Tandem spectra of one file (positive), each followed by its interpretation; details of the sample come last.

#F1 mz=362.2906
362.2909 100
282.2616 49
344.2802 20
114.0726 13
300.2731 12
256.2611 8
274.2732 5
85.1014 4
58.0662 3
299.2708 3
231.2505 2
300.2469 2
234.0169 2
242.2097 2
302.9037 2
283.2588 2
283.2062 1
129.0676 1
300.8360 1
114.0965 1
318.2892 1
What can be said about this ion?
Precursor loses H2O to 344.2802. No formula scored well. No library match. Elutes at 822 s.

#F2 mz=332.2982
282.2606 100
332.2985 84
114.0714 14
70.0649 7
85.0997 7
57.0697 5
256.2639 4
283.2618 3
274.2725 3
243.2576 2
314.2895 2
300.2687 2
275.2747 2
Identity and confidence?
No formula scored well. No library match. Elutes at 822 s.

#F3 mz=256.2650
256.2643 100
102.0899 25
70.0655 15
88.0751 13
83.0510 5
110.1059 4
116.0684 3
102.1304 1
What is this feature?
The ion is C16H34NO+. A better scan would help confirm this. Elutes at 824 s.

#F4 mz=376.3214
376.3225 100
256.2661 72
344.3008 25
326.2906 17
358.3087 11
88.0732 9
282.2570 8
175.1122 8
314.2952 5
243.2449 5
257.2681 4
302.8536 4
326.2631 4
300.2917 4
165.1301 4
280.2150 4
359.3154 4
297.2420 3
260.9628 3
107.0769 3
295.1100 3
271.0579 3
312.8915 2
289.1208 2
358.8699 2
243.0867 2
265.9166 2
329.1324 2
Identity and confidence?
The ion is C24H42NO2+. A better scan would help confirm this. Much of the strong signal is not assigned to this ion. Elutes at 832 s.

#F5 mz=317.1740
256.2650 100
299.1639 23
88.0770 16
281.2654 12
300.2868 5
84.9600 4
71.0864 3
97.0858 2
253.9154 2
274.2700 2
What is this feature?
Best ion formula, uncertain: C17H26NaO4+. This ion alone may not settle the call. Much of the strong signal is not assigned to this ion. Elutes at 832 s.

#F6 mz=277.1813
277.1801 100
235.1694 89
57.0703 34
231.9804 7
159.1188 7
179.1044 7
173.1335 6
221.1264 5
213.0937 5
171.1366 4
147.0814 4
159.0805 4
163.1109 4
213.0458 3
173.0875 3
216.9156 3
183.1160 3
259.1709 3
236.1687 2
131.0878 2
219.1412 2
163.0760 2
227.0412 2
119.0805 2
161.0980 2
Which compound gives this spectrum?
C17H25O3+; most likely C17H24O3 as [M+H]+. No structure assigned. Estimated probability 0.83. Elutes at 833 s.
Possible structures for C17H24O3 [M+H]+ (probability): (2,6-ditert-butyl-4-formylphenyl) acetate, CC(=O)Oc1c(C(C)(C)C)cc(C=O)cc1C(C)(C)C (0.07) | (3,6-ditert-butyl-2-formylphenyl) acetate, CC(=O)Oc1c(C(C)(C)C)ccc(C(C)(C)C)c1C=O (0.04) | C=C1C(C2C(CCC(C)=O)C2(C)C)=CCC1OC(C)=O (0.04) | something else (0.85)
Peak assignments: 57.0703 C4H9+ | 147.0814 C10H11O+ | 159.0805 C11H11O+ | 163.1109 C11H15O+ | 173.1335 C13H17+ | 235.1694 C15H23O2+ loss of C2H2O | 277.1801 precursor

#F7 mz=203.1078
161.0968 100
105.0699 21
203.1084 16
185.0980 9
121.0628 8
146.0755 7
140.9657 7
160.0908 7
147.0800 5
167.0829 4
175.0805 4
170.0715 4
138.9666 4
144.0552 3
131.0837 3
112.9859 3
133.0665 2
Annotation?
The ion is C13H15O2+. A better scan would help confirm this. Estimated probability 0.96. Elutes at 834 s.
Peak assignments: 105.0699 C8H9+ loss of C5H6O2 | 147.0800 C10H11O+ loss of C3H4O | 161.0968 C11H13O+ loss of C2H2O | 203.1084 precursor

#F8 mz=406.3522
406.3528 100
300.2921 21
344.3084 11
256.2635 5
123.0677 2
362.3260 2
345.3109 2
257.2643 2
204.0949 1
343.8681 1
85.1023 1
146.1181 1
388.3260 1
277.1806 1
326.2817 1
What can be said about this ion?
The ion is C22H48NO5+. A better scan would help confirm this. Elutes at 834 s.

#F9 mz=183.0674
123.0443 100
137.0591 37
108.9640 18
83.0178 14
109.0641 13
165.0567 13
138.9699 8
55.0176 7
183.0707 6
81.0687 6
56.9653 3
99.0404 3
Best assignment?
Precursor loses H2O to 165.0567. No formula scored well. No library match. Elutes at 834 s.

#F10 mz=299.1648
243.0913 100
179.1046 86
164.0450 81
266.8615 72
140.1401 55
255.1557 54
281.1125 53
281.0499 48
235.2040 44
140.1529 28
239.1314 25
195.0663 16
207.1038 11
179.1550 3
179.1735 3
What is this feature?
The ion is C17H24NaO3+. This ion alone may not settle the call. Elutes at 834 s.

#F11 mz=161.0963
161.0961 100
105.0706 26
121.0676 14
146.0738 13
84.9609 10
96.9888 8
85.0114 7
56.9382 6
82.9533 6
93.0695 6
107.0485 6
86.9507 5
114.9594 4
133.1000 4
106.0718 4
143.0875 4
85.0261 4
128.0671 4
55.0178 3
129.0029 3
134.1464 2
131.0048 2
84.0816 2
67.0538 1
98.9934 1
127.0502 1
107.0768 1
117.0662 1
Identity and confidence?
The ion is C11H13O+. Elutes at 835 s.

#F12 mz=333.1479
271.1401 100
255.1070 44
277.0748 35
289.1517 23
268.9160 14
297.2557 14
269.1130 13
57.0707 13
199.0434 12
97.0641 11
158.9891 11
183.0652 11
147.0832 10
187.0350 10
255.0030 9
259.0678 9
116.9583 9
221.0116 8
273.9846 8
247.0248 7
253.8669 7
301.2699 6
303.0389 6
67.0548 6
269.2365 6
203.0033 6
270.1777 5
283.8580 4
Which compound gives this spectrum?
No formula scored well. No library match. Elutes at 835 s.

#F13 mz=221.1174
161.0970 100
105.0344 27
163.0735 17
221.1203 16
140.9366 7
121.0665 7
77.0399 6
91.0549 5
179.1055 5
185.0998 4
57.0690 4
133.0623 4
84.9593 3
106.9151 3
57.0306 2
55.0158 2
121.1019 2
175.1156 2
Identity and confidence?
C13H17O3+; most likely C13H16O3 as [M+H]+. No structure assigned. A better scan would help confirm this. Estimated probability 0.77. Elutes at 836 s.
Peak assignments: 91.0549 C7H7+ | 105.0344 C7H5O+ | 161.0970 C11H13O+ loss of C2H4O2 | 179.1055 C11H15O2+ loss of C2H2O

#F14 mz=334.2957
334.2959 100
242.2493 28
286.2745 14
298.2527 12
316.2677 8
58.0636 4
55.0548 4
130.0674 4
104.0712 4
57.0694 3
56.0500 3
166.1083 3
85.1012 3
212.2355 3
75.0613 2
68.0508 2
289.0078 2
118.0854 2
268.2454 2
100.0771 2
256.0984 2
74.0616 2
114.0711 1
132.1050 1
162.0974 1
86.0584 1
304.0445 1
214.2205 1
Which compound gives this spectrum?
Best ion formula, uncertain: C18H40NO4+. Estimated probability 0.57. Elutes at 837 s.
Possible structures for C18H39NO4 [M+H]+ (probability): 3-[2,3-dihydroxypropyl(dodecyl)amino]propane-1,2-diol, CCCCCCCCCCCCN(CC(O)CO)CC(O)CO (0.10) | something else (0.90)
Peak assignments: 55.0548 C4H7+ | 56.0500 C3H6N+ | 57.0694 C4H9+ | 85.1012 C6H13+ | 104.0712 C4H10NO2+ | 118.0854 C5H12NO2+ | 166.1083 C6H16NO4+ | 242.2493 C15H32NO+ loss of C3H8O3 | 286.2745 C17H36NO2+ loss of CH4O2 | 334.2959 precursor

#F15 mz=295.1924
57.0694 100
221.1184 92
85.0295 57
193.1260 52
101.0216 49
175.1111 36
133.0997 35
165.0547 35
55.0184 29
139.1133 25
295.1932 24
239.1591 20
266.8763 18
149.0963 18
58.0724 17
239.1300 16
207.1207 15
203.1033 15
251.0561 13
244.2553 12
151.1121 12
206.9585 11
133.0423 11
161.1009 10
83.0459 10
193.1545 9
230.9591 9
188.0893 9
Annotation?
The ion is C17H27O4+. A better scan would help confirm this. Estimated probability 0.98. Elutes at 839 s.
Peak assignments: 55.0184 C3H3O+ | 57.0694 C4H9+ | 85.0295 C4H5O2+ | 149.0963 C10H13O+ | 151.1121 C10H15O+ | 165.0547 C9H9O3+ | 175.1111 C12H15O+ | 221.1184 C13H17O3+ loss of C4H10O | 295.1932 precursor

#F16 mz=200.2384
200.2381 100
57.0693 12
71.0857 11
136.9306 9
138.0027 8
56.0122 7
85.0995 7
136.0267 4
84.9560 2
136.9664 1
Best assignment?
Best ion formula, uncertain: C13H30N+. A better scan would help confirm this. Elutes at 841 s.

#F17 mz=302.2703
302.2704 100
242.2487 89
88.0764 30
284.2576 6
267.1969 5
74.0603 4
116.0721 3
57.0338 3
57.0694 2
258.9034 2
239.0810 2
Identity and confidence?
[M+H]+ of C17H35NO3; a weak lead is 3-[dodecyl(2-hydroxyethyl)amino]propanoic acid, CCCCCCCCCCCCN(CCO)CCC(=O)O or something close to it. Estimated probability 0.67. Elutes at 842 s.
Possible structures for C17H35NO3 [M+H]+ (probability): 3-[dodecyl(2-hydroxyethyl)amino]propanoic acid, CCCCCCCCCCCCN(CCO)CCC(=O)O (0.67) | something else (0.33)
Peak assignments: 74.0603 C3H8NO+ | 88.0764 C4H10NO+ | 242.2487 C15H32NO+ loss of C2H4O2 | 284.2576 C17H34NO2+ loss of H2O | 302.2704 precursor

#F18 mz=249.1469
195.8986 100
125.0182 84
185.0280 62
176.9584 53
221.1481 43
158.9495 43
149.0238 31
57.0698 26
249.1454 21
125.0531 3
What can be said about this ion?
Best ion formula, uncertain: C13H22NaO3+. A better scan would help confirm this. Much of the strong signal is not assigned to this ion. Elutes at 842 s.

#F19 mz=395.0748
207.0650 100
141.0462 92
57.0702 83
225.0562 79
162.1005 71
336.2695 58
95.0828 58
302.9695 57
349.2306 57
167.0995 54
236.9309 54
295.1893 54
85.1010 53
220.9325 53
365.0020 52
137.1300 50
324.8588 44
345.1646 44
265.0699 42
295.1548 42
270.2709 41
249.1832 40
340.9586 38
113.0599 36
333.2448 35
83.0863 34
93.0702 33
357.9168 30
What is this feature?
Best ion formula, uncertain: C19H16NaO8+. Much of the strong signal is not assigned to this ion. Elutes at 844 s.

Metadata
Species: Mus musculus
MS platform: 6545 Q-TOF LC/MS
Extract: chloroform-methanol-water (1:3:1)
Material: bronchoalveolar lavage fluid
Latitude and longitude as deposited: 40.00 N, 83.02 W
Health: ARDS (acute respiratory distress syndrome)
Treatment: sham
Project: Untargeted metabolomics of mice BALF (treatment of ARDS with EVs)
